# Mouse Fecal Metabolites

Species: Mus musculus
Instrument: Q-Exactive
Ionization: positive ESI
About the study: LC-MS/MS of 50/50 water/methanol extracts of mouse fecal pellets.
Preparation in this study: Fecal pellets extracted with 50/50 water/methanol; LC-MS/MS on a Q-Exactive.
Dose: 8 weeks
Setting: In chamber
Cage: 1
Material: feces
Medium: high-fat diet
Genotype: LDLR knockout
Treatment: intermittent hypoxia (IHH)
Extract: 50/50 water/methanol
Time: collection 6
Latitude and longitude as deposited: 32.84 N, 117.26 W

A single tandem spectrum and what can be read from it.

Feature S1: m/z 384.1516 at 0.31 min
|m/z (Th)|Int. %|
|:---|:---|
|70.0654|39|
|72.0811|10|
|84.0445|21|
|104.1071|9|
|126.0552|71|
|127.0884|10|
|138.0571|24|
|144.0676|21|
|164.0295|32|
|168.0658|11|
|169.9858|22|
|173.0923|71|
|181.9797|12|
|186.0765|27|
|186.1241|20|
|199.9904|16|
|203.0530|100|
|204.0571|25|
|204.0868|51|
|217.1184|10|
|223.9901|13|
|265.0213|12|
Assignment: Ion formula probably C14H26NO11+.
